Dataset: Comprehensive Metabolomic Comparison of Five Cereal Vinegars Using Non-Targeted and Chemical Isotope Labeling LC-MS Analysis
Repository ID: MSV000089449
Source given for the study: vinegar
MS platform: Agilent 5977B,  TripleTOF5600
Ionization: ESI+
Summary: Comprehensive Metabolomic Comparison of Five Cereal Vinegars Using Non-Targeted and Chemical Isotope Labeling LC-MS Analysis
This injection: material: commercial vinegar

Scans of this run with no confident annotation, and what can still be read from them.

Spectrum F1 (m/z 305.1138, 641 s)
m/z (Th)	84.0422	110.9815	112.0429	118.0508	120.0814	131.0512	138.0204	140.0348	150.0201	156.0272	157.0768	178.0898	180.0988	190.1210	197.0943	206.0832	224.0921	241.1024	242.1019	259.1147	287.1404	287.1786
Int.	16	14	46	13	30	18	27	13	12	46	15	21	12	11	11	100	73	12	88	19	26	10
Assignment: By mass alone: 140.0348 C6H6NO3+, 120.0814 C8H10N+, 118.0508 C4H8NO3+. No formula scored well. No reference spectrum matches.

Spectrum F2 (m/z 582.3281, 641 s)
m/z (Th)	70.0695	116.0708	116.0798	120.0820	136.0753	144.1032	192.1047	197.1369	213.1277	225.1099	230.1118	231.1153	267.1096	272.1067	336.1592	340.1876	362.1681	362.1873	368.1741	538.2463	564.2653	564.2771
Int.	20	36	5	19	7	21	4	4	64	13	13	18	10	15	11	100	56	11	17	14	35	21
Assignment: By mass alone: 144.1032 C7H14NO2+, 120.0820 C8H10N+, 116.0708 C5H10NO2+. No formula scored well. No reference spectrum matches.

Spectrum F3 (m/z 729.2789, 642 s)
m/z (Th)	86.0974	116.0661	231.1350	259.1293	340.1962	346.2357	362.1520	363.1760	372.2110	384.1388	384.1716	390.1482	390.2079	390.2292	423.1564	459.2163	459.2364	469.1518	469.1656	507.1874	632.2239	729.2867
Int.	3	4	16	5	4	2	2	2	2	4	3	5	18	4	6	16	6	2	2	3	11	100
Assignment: By mass alone: 86.0974 C5H12N+. Tentative formulas, best first: C38H41N4O11+, score 0.40. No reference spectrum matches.

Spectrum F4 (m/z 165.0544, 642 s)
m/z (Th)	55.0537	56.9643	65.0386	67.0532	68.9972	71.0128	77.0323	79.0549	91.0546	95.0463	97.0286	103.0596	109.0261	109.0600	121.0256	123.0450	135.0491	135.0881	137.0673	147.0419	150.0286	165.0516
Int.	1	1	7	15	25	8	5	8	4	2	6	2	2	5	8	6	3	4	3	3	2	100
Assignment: Losses from the precursor: C2H2O to 123.0450, C2H2O3 to 91.0546, C3H2O3 to 79.0549. By mass alone: 123.0450 C7H7O2+, 91.0546 C7H7+, 79.0549 C6H7+, 71.0128 C3H3O2+, 65.0386 C5H5+, 55.0537 C4H7+. No formula scored well. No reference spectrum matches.

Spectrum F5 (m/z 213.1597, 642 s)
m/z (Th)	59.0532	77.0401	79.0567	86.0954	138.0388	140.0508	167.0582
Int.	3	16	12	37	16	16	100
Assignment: Ion formula probably C11H21N2O2+. Another ion of the same compound would help confirm this. Some main peaks are unassigned, so the spectrum may be mixed.

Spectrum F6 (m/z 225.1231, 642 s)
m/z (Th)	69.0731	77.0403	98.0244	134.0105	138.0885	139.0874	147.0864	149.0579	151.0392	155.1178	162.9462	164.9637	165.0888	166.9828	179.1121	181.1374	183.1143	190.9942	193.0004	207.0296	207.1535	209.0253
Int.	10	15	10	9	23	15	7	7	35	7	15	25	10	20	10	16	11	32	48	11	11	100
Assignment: Losses from the precursor: C2H2O to 183.1143. By mass alone: 139.0874 C7H11N2O+, 98.0244 C4H4NO2+. No formula scored well. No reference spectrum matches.

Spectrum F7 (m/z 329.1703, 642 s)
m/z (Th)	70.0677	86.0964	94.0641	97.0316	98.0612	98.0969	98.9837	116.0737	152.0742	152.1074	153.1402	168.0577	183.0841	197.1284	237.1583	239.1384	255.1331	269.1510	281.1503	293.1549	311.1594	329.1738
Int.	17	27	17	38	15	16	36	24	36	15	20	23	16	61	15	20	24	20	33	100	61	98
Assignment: Losses from the precursor: H2O to 311.1594, C2H4O2 to 269.1510, C5H8O4 to 197.1284, C6H8O6 to 153.1402. By mass alone: 153.1402 C9H17N2+, 98.0969 C6H12N+, 98.0612 C5H8NO+, 86.0964 C5H12N+. No formula scored well. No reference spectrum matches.

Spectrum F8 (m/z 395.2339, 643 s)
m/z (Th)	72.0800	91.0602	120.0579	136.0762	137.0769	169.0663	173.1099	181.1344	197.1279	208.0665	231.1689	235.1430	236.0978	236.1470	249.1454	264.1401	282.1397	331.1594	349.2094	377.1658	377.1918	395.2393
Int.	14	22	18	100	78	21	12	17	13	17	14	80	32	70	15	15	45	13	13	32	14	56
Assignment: By mass alone: 72.0800 C4H10N+. No formula scored well. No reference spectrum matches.

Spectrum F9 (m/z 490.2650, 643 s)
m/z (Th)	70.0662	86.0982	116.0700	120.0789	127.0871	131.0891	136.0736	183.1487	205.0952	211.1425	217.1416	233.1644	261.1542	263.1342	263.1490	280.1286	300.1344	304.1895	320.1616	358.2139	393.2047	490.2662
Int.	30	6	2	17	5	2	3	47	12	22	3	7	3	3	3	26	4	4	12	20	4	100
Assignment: Likely formula C24H35N5O6 ([M+H]+, ion C24H36N5O6+).
Peaks: m/z 490.2662 C24H36N5O6+ precursor | m/z 393.2047 C20H29N2O6+ | m/z 358.2139 C20H28N3O3+ | m/z 320.1616 C16H22N3O4+ | m/z 300.1344 C16H18N3O3+ | m/z 280.1286 C13H18N3O4+ | m/z 263.1342 C9H19N4O5+ | m/z 233.1644 C14H21N2O+ | m/z 211.1425 C9H17N5O+• | m/z 183.1487 C10H19N2O+ | m/z 127.0871 C6H11N2O+ | m/z 116.0700 C5H10NO2+ | m/z 70.0662 C4H8N+

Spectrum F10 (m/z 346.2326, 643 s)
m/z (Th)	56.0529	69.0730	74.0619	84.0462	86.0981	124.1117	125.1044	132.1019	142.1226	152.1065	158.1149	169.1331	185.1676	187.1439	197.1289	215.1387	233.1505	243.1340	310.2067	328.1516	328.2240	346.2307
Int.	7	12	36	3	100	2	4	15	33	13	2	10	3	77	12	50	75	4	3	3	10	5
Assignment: Composition C16H32N3O5+; not identified further. Likely class: Polypeptides.
Peaks: m/z 346.2307 C16H32N3O5+ precursor | m/z 328.2240 C16H30N3O4+ | m/z 243.1340 C11H19N2O4+ | m/z 233.1505 C10H21N2O4+ | m/z 215.1387 C10H19N2O3+ | m/z 197.1289 C10H17N2O2+ | m/z 187.1439 C9H19N2O2+ | m/z 169.1331 C9H17N2O+ | m/z 152.1065 C9H14NO+ | m/z 142.1226 C8H16NO+ | m/z 132.1019 C6H14NO2+

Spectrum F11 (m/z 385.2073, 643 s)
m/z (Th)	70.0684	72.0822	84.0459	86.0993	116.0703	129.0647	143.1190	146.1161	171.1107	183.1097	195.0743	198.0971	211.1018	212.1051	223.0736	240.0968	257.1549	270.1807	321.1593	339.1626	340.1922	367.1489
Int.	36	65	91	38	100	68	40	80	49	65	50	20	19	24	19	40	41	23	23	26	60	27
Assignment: By mass alone: 143.1190 C7H15N2O+, 116.0703 C5H10NO2+. No formula scored well. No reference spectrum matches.

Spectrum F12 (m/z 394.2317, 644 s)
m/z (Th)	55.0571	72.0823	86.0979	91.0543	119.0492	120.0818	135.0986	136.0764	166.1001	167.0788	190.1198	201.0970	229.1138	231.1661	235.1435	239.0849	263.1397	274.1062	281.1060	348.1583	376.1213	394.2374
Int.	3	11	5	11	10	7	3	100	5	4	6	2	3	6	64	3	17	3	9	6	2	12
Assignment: Tentatively Tyr-Val-Leu, CC(C)CC(NC(=O)C(NC(=O)C(N)Cc1ccc(O)cc1)C(C)C)C(=O)O or a related isomer (C20H31N3O5, [M+H]+).
Peaks: m/z 394.2374 C20H32N3O5+ precursor | m/z 263.1397 C14H19N2O3+ | m/z 235.1435 C13H19N2O2+ | m/z 190.1198 C7H16N3O3+ | m/z 136.0764 C8H10NO+ | m/z 120.0818 C8H10N+ | m/z 119.0492 C8H7O+ | m/z 91.0543 C7H7+
Structure candidates for C20H31N3O5 [M+H]+, most likely first: Tyr-Val-Leu, CC(C)CC(NC(=O)C(NC(=O)C(N)Cc1ccc(O)cc1)C(C)C)C(=O)O 0.12 | Tyr-Val-Ile, CCC(C)C(NC(=O)C(NC(=O)C(N)Cc1ccc(O)cc1)C(C)C)C(=O)O 0.07 | not listed 0.81

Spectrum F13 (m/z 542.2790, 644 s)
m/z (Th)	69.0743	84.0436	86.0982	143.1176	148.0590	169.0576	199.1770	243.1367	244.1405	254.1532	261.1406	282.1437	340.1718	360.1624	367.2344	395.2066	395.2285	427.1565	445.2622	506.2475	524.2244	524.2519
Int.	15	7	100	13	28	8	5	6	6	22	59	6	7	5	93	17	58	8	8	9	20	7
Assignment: Likely formula C24H39N5O9 ([M+H]+, ion C24H40N5O9+).
Peaks: m/z 340.1718 C12H26N3O8+ | m/z 282.1437 C13H20N3O4+ | m/z 261.1406 C18H17N2+ | m/z 244.1405 C9H18N5O3+ | m/z 143.1176 C7H15N2O+

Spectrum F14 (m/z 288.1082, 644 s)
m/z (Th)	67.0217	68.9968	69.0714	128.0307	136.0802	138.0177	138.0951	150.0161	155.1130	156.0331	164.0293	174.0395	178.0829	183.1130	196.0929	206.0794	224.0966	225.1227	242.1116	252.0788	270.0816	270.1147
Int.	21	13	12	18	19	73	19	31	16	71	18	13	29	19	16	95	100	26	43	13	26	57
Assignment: No formula scored well. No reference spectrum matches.

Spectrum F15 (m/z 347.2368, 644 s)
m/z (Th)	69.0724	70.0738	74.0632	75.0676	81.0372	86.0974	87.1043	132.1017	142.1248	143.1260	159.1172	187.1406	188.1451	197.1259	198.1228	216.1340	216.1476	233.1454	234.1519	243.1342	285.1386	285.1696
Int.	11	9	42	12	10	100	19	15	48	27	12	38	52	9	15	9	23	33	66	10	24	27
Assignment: Composition C16H32N3O5+; not identified further. The selected precursor is its M+1 isotope peak.
